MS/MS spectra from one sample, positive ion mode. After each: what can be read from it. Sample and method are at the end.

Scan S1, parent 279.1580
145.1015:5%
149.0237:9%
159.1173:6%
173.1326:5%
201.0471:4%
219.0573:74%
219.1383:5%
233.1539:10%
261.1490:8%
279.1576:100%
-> By mass alone: 173.1326 C13H17+, 159.1173 C12H15+, 145.1015 C11H13+. RT = 8.6 min

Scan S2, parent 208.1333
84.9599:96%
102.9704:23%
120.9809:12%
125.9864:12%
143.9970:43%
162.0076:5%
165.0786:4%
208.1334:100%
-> Tentative composition C12H18NO2+. Much of the strong signal is not assigned to this ion. RT = 8.1 min

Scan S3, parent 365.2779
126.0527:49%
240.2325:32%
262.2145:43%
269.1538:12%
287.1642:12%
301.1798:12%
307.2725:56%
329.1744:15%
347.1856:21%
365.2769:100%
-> [M+Na]+ of C19H38N2O3; a weak lead is Lauramidopropyl betaine, CCCCCCCCCCCC(=O)NCCC[N+](C)(C)CC(=O)[O-] or something close to it. A better scan would help confirm this. (p = 0.57). RT = 8.6 min.
Possible structures for C19H38N2O3 [M+Na]+ (probability): 0.57 Lauramidopropyl betaine, CCCCCCCCCCCC(=O)NCCC[N+](C)(C)CC(=O)[O-]; 0.43 something else

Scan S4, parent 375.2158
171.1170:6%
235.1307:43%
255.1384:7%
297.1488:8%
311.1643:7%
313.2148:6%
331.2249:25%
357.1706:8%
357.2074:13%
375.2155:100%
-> The ion is C22H31O5+. A better scan would help confirm this. (p = 0.97). RT = 8.7 min

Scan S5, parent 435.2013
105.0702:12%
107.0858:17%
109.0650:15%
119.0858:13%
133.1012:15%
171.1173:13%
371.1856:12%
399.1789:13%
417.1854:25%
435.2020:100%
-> Tentative composition C23H31O8+. (p = 0.79). RT = 8.1 min

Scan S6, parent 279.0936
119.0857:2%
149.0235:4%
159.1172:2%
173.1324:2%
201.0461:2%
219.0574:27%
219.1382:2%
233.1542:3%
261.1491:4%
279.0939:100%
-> The ion is C18H16OP+. RT = 8.7 min

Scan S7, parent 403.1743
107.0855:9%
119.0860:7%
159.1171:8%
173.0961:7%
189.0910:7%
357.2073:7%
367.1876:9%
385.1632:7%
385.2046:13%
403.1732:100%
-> Tentative composition C22H27O7+. A better scan would help confirm this. (p = 0.79). RT = 8.1 min

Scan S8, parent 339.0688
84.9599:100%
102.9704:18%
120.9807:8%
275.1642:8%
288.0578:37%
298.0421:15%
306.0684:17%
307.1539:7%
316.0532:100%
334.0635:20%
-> Not annotated. RT = 8.4 min

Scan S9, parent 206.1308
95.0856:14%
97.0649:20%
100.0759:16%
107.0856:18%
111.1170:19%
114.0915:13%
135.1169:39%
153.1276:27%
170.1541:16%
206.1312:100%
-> Tentative composition C10H21ClNO+. (p = 0.80). RT = 8.6 min

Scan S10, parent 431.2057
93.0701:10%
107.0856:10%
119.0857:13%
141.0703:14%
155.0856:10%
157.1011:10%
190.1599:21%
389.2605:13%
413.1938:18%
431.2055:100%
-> The ion is C24H31O7+. A better scan would help confirm this. (p = 0.94). RT = 8.1 min

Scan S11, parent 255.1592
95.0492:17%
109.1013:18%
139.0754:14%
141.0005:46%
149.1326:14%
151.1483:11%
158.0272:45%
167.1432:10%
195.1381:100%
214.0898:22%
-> Ion C14H23O4+, likely [M+H]+ of C14H22O4; structure open. (p = 0.88). RT = 8.4 min

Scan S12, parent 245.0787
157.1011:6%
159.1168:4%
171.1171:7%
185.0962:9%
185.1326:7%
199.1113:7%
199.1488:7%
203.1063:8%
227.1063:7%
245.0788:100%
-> Tentative composition C12H14NaO4+. RT = 8.9 min

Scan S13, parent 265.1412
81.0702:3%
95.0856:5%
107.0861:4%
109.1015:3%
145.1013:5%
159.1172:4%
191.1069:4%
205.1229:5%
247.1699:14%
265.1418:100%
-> Tentative composition C13H22NaO4+. (p = 0.68). RT = 8.9 min

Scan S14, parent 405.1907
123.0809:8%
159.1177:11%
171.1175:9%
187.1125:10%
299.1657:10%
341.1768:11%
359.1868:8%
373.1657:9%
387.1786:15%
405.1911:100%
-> The ion is C22H29O7+. Class: Prenol lipids. (p = 0.99). RT = 8.2 min

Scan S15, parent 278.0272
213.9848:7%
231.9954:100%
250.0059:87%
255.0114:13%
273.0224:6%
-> Likely metal adduct ion. (p = 0.59). RT = 8.4 min

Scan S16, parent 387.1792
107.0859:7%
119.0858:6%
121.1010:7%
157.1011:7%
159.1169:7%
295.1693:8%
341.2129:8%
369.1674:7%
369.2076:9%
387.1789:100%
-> Tentative composition C22H27O6+. A better scan would help confirm this. (p = 0.63). RT = 8.7 min

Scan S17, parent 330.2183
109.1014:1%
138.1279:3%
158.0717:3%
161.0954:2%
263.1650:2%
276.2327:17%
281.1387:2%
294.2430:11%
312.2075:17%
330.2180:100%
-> Tentative composition C19H28N3O2+. A better scan would help confirm this. RT = 8.3 min

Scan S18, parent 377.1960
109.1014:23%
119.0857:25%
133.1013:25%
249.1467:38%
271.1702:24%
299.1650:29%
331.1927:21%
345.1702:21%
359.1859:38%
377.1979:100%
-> Ion C21H29O6+, likely [M+H]+ of C21H28O6; structure open. (p = 0.84). RT = 8.8 min

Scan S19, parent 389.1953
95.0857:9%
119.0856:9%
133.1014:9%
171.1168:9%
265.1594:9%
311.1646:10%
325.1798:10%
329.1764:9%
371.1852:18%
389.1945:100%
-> Ion C22H29O6+, likely [M+H]+ of C22H28O6; structure open. (p = 0.76). RT = 8.7 min

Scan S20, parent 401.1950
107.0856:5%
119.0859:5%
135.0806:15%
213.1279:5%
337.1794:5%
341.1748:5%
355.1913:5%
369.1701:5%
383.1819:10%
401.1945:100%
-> Tentative composition C23H29O6+. A better scan would help confirm this. (p = 0.87). RT = 8.7 min.
Possible structures for C23H28O6 [M+H]+ (probability): 0.34 CC12CCC(=O)C=C1CC(C(=O)O)C1C3CCC4(CCC(=O)O4)C3(C)CC3OC312; 0.10 CC12CC3OC34C(C3CC5(CC(=O)CCC54C)OC3=O)C1CCC21CCC(=O)O1; 0.06 CC12CCC(=O)C=C1C(O)C1C(=O)OC23CCC2(C)C(CCC24CCC(=O)O4)C13; 0.05 CC12CCC(=O)C=C1CC(C(=O)O)C1C2C(=O)CC2(C)C1CCC21CCC(=O)O1; 0.45 something else

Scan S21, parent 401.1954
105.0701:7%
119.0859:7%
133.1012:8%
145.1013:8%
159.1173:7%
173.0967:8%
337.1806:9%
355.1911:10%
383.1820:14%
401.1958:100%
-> Tentative composition C23H29O6+. (p = 0.82). RT = 8.3 min

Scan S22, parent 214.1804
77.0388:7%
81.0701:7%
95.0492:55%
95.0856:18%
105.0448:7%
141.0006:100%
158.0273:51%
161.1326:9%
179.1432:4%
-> The ion is C12H24NO2+. Much of the strong signal is not assigned to this ion. RT = 8.6 min

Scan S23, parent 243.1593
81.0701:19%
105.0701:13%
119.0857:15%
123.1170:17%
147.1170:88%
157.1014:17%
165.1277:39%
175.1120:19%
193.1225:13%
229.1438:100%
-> A weak lead: FA 12:2;O2 methyl ester, C13H22O4, [M+H]+. (p = 0.55). RT = 8.9 min

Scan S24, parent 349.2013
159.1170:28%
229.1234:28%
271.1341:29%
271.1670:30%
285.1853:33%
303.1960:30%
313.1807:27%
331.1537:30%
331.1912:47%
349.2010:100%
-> Ion C20H29O5+, likely [M+H]+ of C20H28O5; structure open. (p = 0.71). RT = 8.5 min

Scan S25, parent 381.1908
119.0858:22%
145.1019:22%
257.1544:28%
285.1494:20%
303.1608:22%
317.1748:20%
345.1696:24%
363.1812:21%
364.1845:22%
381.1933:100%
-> Ion C20H29O7+, likely [M+H]+ of C20H28O7; structure open. (p = 0.84). RT = 8.1 min

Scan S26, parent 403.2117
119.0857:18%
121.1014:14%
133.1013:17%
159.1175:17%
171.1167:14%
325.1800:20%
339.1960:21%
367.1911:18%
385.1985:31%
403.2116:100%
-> The ion is C23H31O6+. (p = 1.00). RT = 8.8 min

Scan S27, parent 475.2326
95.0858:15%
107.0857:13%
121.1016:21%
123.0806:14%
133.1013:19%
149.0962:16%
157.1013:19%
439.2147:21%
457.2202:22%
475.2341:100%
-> The ion is C26H35O8+. (p = 0.93). RT = 8.1 min.
Possible structures for C26H34O8 [M+H]+ (probability): 0.19 Terretonin D, C=C1CC2C3(C)CCC(=O)C(C)(C)C3C(=O)C(O)C2(C)C2C(=O)OC(C)(C(=O)OC)C(=O)C12C; 0.04 Eupeniacetal B, C=C(C)C1=CCC2(C)C3C(=O)OC4OC(C)(C(=O)OC)C(=O)C(C)(CC2C1(C)CCC(=O)O)C43; 0.77 something else

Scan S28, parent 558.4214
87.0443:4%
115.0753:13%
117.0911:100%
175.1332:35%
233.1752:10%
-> Tentatively PPG (9), CC(O)COC(C)COC(C)COC(C)COC(C)COC(C)COC(C)COC(C)COC(C)CO (C27H56O10, [M+NH4]+). Class: Organooxygen compounds. (p = 0.66). RT = 8.5 min.
Possible structures for C27H56O10 [M+NH4]+ (probability): 0.66 PPG (9), CC(O)COC(C)COC(C)COC(C)COC(C)COC(C)COC(C)COC(C)COC(C)CO; 0.34 something else

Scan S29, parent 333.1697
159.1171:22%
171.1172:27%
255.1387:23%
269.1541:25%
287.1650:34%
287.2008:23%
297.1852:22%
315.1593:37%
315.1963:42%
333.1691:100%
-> The ion is C19H25O5+. (p = 1.00). RT = 8.5 min

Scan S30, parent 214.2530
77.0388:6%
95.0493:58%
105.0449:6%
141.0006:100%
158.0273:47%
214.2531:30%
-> Tentative composition C14H32N+. Much of the strong signal is not assigned to this ion. RT = 8.8 min

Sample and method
Source given for the study: environmental samples
Mass spectrometer: Q Exactive
Preparation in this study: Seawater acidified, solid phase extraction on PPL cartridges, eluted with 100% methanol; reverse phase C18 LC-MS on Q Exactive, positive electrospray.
Extract: solid phase extraction (PPL), methanol
Method: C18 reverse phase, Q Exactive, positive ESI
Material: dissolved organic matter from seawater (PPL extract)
Title: Lab ETNP 2017 and 2018
